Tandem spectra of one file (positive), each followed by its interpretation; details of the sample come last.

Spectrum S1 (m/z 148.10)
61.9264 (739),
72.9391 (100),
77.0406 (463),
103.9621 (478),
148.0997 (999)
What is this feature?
Likely inorganic or metal-containing ion. A better scan would help confirm this. RT = 8.4 min

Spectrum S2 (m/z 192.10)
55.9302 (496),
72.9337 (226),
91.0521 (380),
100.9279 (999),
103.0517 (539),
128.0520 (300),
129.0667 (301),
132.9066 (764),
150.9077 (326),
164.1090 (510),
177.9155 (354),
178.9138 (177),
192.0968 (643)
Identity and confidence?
Likely inorganic or metal-containing ion. A better scan would help confirm this. RT = 8.4 min

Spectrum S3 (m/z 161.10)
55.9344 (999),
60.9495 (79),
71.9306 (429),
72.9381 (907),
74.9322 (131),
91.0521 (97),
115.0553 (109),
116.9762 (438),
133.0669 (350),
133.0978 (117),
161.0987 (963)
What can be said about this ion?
Likely inorganic or metal-containing ion. A better scan would help confirm this. RT = 8.4 min

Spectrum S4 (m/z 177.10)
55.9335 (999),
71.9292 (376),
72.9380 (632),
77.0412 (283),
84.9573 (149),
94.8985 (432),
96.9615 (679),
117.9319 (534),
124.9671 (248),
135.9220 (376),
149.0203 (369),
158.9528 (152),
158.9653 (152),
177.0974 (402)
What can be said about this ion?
Likely inorganic or metal-containing ion. A better scan would help confirm this. RT = 8.4 min

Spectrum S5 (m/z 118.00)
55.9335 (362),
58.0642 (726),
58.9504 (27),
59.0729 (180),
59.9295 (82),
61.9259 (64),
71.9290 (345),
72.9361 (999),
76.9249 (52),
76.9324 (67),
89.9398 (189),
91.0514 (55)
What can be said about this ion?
Likely inorganic or metal-containing ion. RT = 8.4 min

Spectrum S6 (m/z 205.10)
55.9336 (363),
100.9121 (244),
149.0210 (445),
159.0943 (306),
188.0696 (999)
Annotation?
Likely inorganic or metal-containing ion. A better scan would help confirm this. The spectrum may be mixed. RT = 8.4 min

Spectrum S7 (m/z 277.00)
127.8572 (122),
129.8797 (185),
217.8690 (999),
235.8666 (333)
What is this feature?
Likely inorganic or metal-containing ion. A better scan would help confirm this. RT = 8.4 min

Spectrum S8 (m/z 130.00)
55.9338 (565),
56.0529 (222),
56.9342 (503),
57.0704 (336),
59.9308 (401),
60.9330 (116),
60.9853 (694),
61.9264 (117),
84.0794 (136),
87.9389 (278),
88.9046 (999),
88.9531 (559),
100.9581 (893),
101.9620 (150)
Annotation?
Likely inorganic or metal-containing ion. A better scan would help confirm this. RT = 8.4 min

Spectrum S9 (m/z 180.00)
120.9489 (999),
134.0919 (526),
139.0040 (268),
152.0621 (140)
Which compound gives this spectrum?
Likely inorganic or metal-containing ion. A better scan would help confirm this. RT = 8.4 min

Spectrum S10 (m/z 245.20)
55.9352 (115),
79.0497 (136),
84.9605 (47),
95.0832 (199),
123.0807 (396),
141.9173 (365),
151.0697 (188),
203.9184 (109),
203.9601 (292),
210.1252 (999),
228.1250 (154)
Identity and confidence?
Likely inorganic or metal-containing ion. A better scan would help confirm this. RT = 8.4 min

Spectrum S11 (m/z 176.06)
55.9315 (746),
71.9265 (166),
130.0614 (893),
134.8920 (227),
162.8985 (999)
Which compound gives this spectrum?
Likely inorganic or metal-containing ion. A better scan would help confirm this. RT = 8.4 min

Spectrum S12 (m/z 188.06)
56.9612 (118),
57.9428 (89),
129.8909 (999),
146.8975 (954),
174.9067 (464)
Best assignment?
Likely inorganic or metal-containing ion. RT = 8.4 min

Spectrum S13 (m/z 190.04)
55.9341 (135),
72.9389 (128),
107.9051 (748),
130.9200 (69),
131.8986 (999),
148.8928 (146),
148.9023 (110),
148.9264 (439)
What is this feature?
Likely inorganic or metal-containing ion. RT = 8.4 min

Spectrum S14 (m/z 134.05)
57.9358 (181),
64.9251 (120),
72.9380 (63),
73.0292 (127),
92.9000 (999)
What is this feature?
Likely inorganic or metal-containing ion. A better scan would help confirm this. RT = 8.4 min

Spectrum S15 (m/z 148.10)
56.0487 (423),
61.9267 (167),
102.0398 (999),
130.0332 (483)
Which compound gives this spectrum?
Likely inorganic or metal-containing ion. A better scan would help confirm this. RT = 8.4 min

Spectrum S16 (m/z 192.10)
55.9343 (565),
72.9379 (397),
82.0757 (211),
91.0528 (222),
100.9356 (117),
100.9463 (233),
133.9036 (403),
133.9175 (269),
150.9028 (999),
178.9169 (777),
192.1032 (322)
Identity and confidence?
Likely inorganic or metal-containing ion. A better scan would help confirm this. RT = 8.4 min

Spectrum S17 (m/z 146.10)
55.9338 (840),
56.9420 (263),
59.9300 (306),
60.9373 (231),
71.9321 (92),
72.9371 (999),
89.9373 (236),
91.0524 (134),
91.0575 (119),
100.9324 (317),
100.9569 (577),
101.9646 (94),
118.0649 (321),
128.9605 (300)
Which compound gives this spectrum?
Likely inorganic or metal-containing ion. RT = 8.4 min

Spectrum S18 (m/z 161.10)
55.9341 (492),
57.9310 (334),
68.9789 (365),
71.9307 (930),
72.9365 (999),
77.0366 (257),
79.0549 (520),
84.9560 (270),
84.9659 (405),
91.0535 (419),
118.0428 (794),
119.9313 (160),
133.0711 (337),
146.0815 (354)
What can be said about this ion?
Likely inorganic or metal-containing ion. A better scan would help confirm this. RT = 8.4 min

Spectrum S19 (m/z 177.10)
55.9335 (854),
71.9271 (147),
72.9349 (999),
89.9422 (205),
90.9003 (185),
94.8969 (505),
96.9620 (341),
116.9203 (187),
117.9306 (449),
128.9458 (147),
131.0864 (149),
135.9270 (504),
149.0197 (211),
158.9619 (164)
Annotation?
Likely inorganic or metal-containing ion. A better scan would help confirm this. RT = 8.4 min

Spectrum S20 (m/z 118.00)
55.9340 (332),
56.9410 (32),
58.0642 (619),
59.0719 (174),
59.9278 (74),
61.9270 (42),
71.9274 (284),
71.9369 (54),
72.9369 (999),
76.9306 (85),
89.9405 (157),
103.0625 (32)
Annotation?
Likely inorganic or metal-containing ion. RT = 8.4 min

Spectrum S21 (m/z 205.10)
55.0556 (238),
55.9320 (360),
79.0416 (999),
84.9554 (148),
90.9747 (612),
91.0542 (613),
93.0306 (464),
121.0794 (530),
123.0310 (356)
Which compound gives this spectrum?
Likely inorganic or metal-containing ion. A better scan would help confirm this. The spectrum may be mixed. RT = 8.4 min

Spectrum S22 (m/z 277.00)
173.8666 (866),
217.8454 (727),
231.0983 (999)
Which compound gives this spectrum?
Likely inorganic or metal-containing ion. A better scan would help confirm this. RT = 8.4 min

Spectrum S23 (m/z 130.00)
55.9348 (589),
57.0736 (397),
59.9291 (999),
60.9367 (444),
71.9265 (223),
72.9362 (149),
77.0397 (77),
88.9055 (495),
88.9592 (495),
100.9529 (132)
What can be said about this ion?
Likely inorganic or metal-containing ion. RT = 8.4 min

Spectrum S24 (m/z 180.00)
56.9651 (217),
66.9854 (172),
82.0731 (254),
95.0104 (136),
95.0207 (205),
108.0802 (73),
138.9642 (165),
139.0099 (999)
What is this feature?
Likely inorganic or metal-containing ion. A better scan would help confirm this. RT = 8.4 min

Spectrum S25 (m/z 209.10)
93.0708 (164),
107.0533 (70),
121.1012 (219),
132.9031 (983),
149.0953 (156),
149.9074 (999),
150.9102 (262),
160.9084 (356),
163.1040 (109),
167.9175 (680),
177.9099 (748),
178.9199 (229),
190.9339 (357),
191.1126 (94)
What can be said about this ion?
Likely inorganic or metal-containing ion. The spectrum may be mixed. RT = 8.4 min

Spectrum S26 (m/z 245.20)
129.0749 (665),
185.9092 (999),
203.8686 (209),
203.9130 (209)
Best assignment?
Likely inorganic or metal-containing ion. A better scan would help confirm this. RT = 8.4 min

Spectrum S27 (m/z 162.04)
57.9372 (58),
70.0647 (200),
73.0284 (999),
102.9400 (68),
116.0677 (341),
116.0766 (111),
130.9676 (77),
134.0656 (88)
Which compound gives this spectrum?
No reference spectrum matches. No confident formula. RT = 8.4 min

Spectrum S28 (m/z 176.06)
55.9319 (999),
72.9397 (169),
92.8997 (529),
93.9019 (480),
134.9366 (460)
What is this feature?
Likely inorganic or metal-containing ion. A better scan would help confirm this. RT = 8.4 min

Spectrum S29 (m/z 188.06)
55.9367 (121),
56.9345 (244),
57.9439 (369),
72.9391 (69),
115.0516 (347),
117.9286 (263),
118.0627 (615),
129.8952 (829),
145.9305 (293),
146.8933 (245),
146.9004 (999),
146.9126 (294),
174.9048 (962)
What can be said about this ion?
Likely inorganic or metal-containing ion. A better scan would help confirm this. RT = 8.4 min

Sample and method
Source: Mus musculus
Mass spectrometer: ABI Sciex 5600 TripleTOF
Study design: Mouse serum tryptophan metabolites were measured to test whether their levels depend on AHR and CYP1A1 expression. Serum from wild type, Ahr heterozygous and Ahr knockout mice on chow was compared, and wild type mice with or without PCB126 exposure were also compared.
Sample: genotype: wild type; material: serum; treatment: untreated control; chromatography: Reversed phase; ACQUITY UPLC BEH C18 (100 x 2.1mm,1.7um)
Study: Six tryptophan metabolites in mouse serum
